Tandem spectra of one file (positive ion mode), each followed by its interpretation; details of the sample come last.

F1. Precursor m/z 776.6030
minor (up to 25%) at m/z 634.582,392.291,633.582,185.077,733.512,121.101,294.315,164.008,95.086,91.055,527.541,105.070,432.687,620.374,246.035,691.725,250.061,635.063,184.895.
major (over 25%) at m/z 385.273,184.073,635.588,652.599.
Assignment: Losses from the precursor: C2H8NO4P to 635.588. Low-mass fragments fit 121.101 C9H13+. RT 60.6 min.

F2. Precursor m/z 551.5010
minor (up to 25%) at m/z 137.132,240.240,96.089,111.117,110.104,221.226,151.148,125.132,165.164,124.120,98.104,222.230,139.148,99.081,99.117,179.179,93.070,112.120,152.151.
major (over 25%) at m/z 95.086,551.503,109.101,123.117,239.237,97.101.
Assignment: The ion is C35H67O4+. Confidence 1.00. RT 60.6 min.
Annotated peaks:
  m/z 95.086 C7H11+
  m/z 97.101 C7H13+
  m/z 109.101 C8H13+
  m/z 111.117 C8H15+
  m/z 123.117 C9H15+
  m/z 125.132 C9H17+
  m/z 137.132 C10H17+
  m/z 151.148 C11H19+
  m/z 165.164 C12H21+
  m/z 221.226 C16H29+
  m/z 239.237 C16H31O+
  m/z 551.503 C35H67O4+ precursor

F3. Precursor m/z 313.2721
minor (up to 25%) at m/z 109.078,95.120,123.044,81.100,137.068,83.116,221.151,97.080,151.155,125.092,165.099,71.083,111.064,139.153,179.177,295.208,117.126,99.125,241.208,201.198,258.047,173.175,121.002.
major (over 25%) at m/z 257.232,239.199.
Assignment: Best ion formula, uncertain: C19H37O3+. Much of the strong signal is not assigned to this ion. RT 60.6 min.

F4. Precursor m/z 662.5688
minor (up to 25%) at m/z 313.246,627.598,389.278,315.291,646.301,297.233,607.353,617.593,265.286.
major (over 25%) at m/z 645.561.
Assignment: The ion is C41H76NO5+. A better scan would help confirm this. Much of the strong signal is not assigned to this ion. RT 60.6 min.

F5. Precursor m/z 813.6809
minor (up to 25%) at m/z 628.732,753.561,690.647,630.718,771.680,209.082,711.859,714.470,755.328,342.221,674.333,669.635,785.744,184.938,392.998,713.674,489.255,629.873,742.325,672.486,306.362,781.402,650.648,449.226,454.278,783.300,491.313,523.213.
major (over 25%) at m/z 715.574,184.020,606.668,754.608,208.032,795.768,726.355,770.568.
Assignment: Best ion formula, uncertain: C47H94N2O6P+. A better scan would help confirm this. RT 60.7 min.

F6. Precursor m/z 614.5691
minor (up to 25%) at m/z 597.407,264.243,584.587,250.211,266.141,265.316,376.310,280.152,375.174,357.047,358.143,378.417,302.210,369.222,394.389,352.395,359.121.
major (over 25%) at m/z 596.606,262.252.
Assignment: Best ion formula, uncertain: C37H76NO5+. A better scan would help confirm this. RT 60.7 min.

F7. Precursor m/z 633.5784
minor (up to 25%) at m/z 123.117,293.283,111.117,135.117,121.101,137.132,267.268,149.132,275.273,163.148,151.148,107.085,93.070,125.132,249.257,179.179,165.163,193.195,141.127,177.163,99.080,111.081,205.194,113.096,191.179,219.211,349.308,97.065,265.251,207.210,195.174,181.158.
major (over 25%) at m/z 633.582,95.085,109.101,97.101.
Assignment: Best ion formula, uncertain: C41H77O4+. Confidence 0.81. RT 60.7 min.
Annotated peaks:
  m/z 93.070 C7H9+
  m/z 95.085 C7H11+
  m/z 97.101 C7H13+
  m/z 107.085 C8H11+
  m/z 109.101 C8H13+
  m/z 111.117 C8H15+
  m/z 121.101 C9H13+
  m/z 123.117 C9H15+
  m/z 125.132 C9H17+
  m/z 135.117 C10H15+
  m/z 137.132 C10H17+
  m/z 149.132 C11H17+
  m/z 151.148 C11H19+
  m/z 163.148 C12H19+
  m/z 165.163 C12H21+
  m/z 179.179 C13H23+
  m/z 193.195 C14H25+
  m/z 249.257 C18H33+
  m/z 267.268 C18H35O+
  m/z 275.273 C20H35+
  m/z 293.283 C20H37O+
  m/z 633.582 C41H77O4+ precursor

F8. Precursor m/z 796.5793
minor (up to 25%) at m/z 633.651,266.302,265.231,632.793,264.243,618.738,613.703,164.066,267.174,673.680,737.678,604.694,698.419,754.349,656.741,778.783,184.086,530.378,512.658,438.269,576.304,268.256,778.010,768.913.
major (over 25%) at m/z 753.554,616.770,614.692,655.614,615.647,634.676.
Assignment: Best ion formula, uncertain: C43H84NNaO8P+. A better scan would help confirm this. Much of the strong signal is not assigned to this ion. RT 60.7 min.

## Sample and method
Species: Mus musculus
Mass spectrometer: LTQ Orbitrap Velos
Time: 6 days
Method: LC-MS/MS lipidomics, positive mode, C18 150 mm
Treatment: mock (PBS)
Strain: C57BL/6J
Extract: MPLEx chloroform/methanol, lipid phase
Material: brain cortex
Title: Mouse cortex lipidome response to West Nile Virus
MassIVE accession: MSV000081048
